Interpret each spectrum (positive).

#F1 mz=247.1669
mz 124.0871 height 100 ann C6H10N3+, mz 148.0872 height 32 ann C8H10N3+ (loss of C4H9N3)
mz 107.0618 height 11, mz 165.1130 height 9 ann C8H13N4+ (loss of C4H6N2)
mz 125.0915 height 6, mz 189.1151 height 5
mz 83.0599 height 4, mz 149.0892 height 2
mz 146.0708 height 1, mz 163.0968 height 1
mz 188.0827 height 1
Call: Ion formula probably C12H19N6+. Retention 726 s.

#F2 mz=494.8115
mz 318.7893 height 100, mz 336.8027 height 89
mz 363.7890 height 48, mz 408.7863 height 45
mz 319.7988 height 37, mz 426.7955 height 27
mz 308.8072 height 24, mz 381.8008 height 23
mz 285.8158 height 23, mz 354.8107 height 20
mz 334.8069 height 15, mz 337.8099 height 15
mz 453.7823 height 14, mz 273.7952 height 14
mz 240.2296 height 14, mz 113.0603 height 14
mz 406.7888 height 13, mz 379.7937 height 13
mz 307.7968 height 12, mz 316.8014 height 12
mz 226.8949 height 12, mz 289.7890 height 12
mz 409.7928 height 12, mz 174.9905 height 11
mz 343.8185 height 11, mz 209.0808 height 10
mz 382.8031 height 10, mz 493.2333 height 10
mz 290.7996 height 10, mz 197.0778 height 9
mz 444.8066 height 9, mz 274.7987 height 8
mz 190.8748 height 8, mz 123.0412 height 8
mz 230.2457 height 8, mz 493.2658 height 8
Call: Reads as inorganic or metal-containing ion. Retention 674 s.

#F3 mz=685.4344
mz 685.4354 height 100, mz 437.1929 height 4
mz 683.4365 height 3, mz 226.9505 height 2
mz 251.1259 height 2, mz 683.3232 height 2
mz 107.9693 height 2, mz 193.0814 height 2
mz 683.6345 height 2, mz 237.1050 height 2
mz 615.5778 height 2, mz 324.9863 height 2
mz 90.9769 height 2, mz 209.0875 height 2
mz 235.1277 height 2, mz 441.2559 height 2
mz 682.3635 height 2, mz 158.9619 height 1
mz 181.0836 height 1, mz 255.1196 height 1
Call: Ion formula probably C42H63NaO4P+. This ion alone may not settle the call. Retention 710 s.

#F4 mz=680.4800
mz 495.2661 height 100 ann C30H40O4P+, mz 551.3286 height 99 ann C34H48O4P+
mz 607.3915 height 81 ann C38H56O4P+ (loss of C4H11N), mz 663.4536 height 53 ann C42H64O4P+ (loss of NH3)
mz 552.3312 height 39, mz 608.3925 height 32
mz 496.2695 height 30, mz 664.4590 height 28
mz 439.2029 height 17 ann C26H32O4P+, mz 553.3332 height 6
mz 440.2068 height 6, mz 665.4539 height 6
mz 609.3964 height 6, mz 497.2811 height 3
mz 383.1396 height 2, mz 169.0848 height 2
mz 554.3315 height 2, mz 677.4691 height 2
mz 678.4409 height 1, mz 666.4586 height 1
mz 495.3460 height 1, mz 119.0859 height 1
mz 437.1880 height 1, mz 123.0793 height 1
mz 115.9635 height 1
Call: [M+NH4]+ of C42H63O4P, probably Tris(2,4-di-tert-butylphenyl)phosphate, CC(C)(C)c1ccc(OP(=O)(Oc2ccc(C(C)(C)C)cc2C(C)(C)C)Oc2ccc(C(C)(C)C)cc2C(C)(C)C)c(C(C)(C)C)c1. Class: Organic phosphoric acids and derivatives. Retention 680 s.
Possible structures for C42H63O4P [M+NH4]+ (probability): Tris(2,4-di-tert-butylphenyl)phosphate, CC(C)(C)c1ccc(OP(=O)(Oc2ccc(C(C)(C)C)cc2C(C)(C)C)Oc2ccc(C(C)(C)C)cc2C(C)(C)C)c(C(C)(C)C)c1: 0.80; other: 0.20

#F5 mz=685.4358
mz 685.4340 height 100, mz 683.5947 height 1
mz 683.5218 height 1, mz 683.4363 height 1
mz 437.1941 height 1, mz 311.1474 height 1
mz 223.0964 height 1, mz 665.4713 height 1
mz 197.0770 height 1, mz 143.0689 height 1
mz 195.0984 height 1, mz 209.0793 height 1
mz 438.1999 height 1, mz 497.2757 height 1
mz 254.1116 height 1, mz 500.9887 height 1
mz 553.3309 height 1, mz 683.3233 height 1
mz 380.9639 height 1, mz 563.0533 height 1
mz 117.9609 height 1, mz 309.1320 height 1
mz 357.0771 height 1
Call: Ion formula C42H63NaO4P+; adduct and structure open. This ion alone may not settle the call. Retention 677 s.

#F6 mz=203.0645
mz 203.0641 height 100 ann C11H11N2S+ (precursor), mz 188.0399 height 19
mz 163.0327 height 11 ann C8H7N2S+ (loss of C3H4), mz 159.0921 height 6 ann C10H11N2+ (loss of CS)
mz 170.0807 height 5, mz 118.0646 height 3 ann C8H8N+ (loss of C3H3NS)
mz 155.0589 height 3 ann C10H7N2+ (loss of CH4S), mz 176.0571 height 3
mz 164.0397 height 3, mz 143.9723 height 3
mz 189.0437 height 3, mz 161.1144 height 3
mz 158.0903 height 3, mz 131.0584 height 2
mz 119.0607 height 2 ann C7H7N2+ (loss of C4H4S), mz 133.9765 height 2
mz 187.0315 height 2 ann C10H7N2S+ (loss of CH4), mz 201.0483 height 2
mz 96.9370 height 2, mz 144.0795 height 2 ann C10H10N+ (loss of CHNS)
mz 103.9550 height 2, mz 169.0768 height 2 ann C11H9N2+ (loss of H2S)
mz 106.0662 height 2 ann C7H8N+ (loss of C4H3NS), mz 122.0725 height 2
mz 162.0403 height 2, mz 145.0782 height 2
mz 146.0719 height 2, mz 136.1004 height 1
mz 143.0608 height 1 ann C9H7N2+ (loss of C2H4S), mz 201.2402 height 1
mz 147.1002 height 1, mz 148.0874 height 1
mz 129.0490 height 1, mz 132.9577 height 1
Call: Likely formula C11H10N2S ([M+H]+, ion C11H11N2S+). Retention 725 s.

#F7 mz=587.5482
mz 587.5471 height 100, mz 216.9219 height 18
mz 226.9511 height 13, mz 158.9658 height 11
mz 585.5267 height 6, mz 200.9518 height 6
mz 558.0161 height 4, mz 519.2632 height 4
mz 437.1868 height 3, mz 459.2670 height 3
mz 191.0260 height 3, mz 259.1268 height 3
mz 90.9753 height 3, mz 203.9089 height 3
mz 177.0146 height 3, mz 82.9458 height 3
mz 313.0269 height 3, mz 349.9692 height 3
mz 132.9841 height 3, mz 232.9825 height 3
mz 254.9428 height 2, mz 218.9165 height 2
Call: Reads as inorganic or metal-containing ion. Retention 723 s.

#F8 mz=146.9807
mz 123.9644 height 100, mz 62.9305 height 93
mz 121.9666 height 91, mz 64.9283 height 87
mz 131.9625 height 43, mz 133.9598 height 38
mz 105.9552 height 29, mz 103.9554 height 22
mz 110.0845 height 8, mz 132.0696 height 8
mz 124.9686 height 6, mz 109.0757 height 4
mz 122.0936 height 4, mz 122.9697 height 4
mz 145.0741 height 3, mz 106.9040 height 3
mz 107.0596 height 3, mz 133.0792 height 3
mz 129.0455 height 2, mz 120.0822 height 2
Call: Reads as inorganic or metal-containing ion. Retention 730 s.

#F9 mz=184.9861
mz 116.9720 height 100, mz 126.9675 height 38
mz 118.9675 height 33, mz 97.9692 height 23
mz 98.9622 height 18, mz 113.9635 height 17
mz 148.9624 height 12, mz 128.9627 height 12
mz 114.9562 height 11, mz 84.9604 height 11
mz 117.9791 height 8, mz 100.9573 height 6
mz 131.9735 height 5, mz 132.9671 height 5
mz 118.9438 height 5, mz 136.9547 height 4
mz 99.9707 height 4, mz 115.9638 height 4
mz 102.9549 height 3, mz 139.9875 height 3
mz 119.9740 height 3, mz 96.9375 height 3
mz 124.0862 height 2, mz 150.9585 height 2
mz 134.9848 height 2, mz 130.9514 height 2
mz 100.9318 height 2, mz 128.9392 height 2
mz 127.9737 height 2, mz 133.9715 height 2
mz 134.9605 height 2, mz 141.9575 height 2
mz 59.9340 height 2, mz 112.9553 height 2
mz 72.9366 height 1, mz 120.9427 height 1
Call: Reads as inorganic or metal-containing ion. Retention 733 s.

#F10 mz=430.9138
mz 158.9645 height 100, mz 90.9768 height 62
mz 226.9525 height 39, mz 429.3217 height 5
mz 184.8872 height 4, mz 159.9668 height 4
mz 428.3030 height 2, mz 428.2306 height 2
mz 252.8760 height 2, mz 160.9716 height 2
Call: Reads as inorganic or metal-containing ion. Retention 727 s.

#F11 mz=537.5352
mz 282.2795 height 100 ann C18H36NO+, mz 299.3055 height 20 ann C18H39N2O+
mz 283.2827 height 19, mz 281.2954 height 16 ann C18H37N2+
mz 300.3084 height 4, mz 537.5341 height 2 ann C34H69N2O2+ (precursor)
mz 284.2873 height 2
Call: Tentatively N-[2-(hexadecanoylamino)ethyl]hexadecanamide, CCCCCCCCCCCCCCCC(=O)NCCNC(=O)CCCCCCCCCCCCCCC or a related isomer (C34H68N2O2, [M+H]+). Retention 685 s.
Possible structures for C34H68N2O2 [M+H]+ (probability): N-[2-(hexadecanoylamino)ethyl]hexadecanamide, CCCCCCCCCCCCCCCC(=O)NCCNC(=O)CCCCCCCCCCCCCCC: 0.68; other: 0.32

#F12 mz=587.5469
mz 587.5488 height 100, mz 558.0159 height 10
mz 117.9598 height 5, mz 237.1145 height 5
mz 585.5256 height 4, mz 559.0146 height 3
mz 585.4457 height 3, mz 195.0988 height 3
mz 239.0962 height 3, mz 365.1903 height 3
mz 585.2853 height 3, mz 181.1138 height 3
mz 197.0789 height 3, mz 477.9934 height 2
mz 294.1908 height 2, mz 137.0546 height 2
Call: Ion formula probably C36H72N2NaO2+. This ion alone may not settle the call. Retention 686 s.

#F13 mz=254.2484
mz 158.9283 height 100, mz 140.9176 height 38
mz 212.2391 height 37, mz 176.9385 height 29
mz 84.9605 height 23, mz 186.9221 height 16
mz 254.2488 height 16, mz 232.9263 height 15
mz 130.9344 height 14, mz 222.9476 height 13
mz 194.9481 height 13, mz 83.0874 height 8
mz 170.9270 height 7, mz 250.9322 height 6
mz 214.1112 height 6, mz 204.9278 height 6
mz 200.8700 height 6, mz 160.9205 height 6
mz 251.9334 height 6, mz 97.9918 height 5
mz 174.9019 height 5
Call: Ion formula probably C16H32NO+. This scan alone may not settle the call. Some main peaks are unassigned, so the spectrum may be mixed. Retention 735 s.

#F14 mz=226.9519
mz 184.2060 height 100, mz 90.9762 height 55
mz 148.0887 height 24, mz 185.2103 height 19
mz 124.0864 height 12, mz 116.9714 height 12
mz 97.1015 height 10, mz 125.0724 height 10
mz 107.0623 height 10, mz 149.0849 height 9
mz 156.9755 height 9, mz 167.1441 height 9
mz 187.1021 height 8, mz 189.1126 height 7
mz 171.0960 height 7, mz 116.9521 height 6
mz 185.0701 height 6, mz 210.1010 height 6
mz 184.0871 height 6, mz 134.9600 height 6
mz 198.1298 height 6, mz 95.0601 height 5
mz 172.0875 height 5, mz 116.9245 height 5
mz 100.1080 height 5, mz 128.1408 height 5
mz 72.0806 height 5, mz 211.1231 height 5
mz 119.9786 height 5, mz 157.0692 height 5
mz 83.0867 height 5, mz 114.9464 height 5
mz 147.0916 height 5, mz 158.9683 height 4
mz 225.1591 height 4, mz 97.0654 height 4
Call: Formula: undetermined. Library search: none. Retention 729 s.

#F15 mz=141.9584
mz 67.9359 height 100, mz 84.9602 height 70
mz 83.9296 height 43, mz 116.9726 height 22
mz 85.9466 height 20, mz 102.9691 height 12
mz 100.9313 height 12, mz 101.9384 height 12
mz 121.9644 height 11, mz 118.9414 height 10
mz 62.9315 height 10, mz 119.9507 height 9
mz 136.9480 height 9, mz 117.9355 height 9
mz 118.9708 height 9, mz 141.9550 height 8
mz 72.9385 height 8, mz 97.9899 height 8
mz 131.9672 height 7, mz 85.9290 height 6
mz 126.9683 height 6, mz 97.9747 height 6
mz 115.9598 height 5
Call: Reads as inorganic or metal-containing ion. Retention 734 s.

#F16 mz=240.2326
mz 198.2224 height 100 ann C13H28N+ (loss of C2H2O), mz 190.8723 height 15
mz 114.9564 height 13, mz 83.0853 height 12 ann C6H11+
mz 199.2237 height 12, mz 109.1013 height 9 ann C8H13+
mz 208.8837 height 8, mz 69.0712 height 7
mz 200.8737 height 7, mz 100.1129 height 7 ann C6H14N+
mz 174.9014 height 6, mz 111.1183 height 5
mz 128.1465 height 5, mz 218.8688 height 5
mz 198.0977 height 5, mz 155.8597 height 5
mz 72.0824 height 4, mz 98.1032 height 4
mz 217.9337 height 4, mz 200.2272 height 4
mz 157.1727 height 4, mz 137.1339 height 4
mz 215.9314 height 4, mz 114.1311 height 4
mz 115.9630 height 4, mz 203.8781 height 4
mz 97.1028 height 4, mz 178.8972 height 4
mz 126.9716 height 4, mz 177.9765 height 3
Call: Likely formula C15H29NO ([M+H]+, ion C15H30NO+). Retention 732 s.

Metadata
MS platform: maXis
Sample: method: C18 RP-UHPLC, Bruker maXis Impact; run type: blank
Title: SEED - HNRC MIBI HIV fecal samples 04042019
Keywords: CMI, SEED, HIV, fecal, Human
